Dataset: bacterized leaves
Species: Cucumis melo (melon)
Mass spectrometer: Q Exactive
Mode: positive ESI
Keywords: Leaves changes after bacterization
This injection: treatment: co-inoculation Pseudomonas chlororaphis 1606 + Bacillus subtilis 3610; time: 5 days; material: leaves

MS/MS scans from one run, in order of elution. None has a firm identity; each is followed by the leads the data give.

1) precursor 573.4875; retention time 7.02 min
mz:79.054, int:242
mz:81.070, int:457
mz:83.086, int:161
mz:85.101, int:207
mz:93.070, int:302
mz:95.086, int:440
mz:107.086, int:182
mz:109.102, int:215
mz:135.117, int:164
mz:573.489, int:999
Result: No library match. Ranked ion formulas (unconfirmed): C37H65O4+ 0.74. Low-mass fragments fit 95.086 C7H11+, 93.070 C7H9+, 81.070 C6H9+.

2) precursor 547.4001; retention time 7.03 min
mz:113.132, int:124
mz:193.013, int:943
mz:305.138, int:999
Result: C33H55O6+; most likely C33H54O6 as [M+H]+. No structure assigned. Likely class: Benzene and substituted derivatives.
Candidates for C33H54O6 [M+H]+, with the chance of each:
  Tris(2-ethylhexyl)trimellitate, CCCCC(CC)COC(=O)c1ccc(C(=O)OCC(CC)CCCC)c(C(=O)OCC(CC)CCCC)c1, p=0.30
  trioctyl benzene-1,2,4-tricarboxylate, CCCCCCCCOC(=O)c1ccc(C(=O)OCCCCCCCC)c(C(=O)OCCCCCCCC)c1, p=0.15
  tris(6-methylheptyl) benzene-1,2,4-tricarboxylate, CC(C)CCCCCOC(=O)c1ccc(C(=O)OCCCCCC(C)C)c(C(=O)OCCCCCC(C)C)c1, p=0.14
  not listed, p=0.41

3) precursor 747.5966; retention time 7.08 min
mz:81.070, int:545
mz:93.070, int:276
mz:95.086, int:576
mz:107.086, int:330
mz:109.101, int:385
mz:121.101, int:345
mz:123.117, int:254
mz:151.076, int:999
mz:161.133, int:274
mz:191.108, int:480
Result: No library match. Ranked ion formulas (unconfirmed): C42H83O10+ 0.31. Low-mass fragments fit 151.076 C9H11O2+, 95.086 C7H11+, 81.070 C6H9+.

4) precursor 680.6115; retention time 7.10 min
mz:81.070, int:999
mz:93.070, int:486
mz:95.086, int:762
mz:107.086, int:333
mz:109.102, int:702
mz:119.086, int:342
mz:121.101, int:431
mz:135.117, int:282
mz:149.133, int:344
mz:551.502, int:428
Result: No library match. Ranked ion formulas (unconfirmed): C42H83NO3P+ 0.15. Low-mass fragments fit 109.102 C8H13+, 95.086 C7H11+, 81.070 C6H9+.

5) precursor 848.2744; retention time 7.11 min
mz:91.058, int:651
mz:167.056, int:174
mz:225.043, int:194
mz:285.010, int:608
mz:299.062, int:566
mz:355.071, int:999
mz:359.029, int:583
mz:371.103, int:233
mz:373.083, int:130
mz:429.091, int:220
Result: Reads as siloxane background ion.

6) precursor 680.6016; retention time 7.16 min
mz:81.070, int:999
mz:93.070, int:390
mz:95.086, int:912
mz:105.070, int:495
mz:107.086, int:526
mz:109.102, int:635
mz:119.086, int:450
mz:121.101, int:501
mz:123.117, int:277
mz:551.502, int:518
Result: Best ion formula, uncertain: C45H78NO3+. A better scan would help confirm this.

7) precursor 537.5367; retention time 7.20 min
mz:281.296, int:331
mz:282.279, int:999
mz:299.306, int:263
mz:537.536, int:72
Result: [M+H]+ of C34H68N2O2; probably N-[2-(hexadecanoylamino)ethyl]hexadecanamide, CCCCCCCCCCCCCCCC(=O)NCCNC(=O)CCCCCCCCCCCCCCC or a near isomer. Likely class: Fatty Acyls.
Candidates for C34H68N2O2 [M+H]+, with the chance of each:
  N-[2-(hexadecanoylamino)ethyl]hexadecanamide, CCCCCCCCCCCCCCCC(=O)NCCNC(=O)CCCCCCCCCCCCCCC, p=0.73
  2-hexyl-N-[2-(2-hexyldecanoylamino)ethyl]decanamide, CCCCCCCCC(CCCCCC)C(=O)NCCNC(=O)C(CCCCCC)CCCCCCCC, p=0.04
  not listed, p=0.23

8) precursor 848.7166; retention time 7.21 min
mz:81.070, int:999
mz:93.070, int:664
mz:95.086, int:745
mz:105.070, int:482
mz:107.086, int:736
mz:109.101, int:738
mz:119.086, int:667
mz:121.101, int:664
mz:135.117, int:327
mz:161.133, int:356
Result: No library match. No confident formula. Low-mass fragments fit 109.101 C8H13+, 95.086 C7H11+, 81.070 C6H9+.
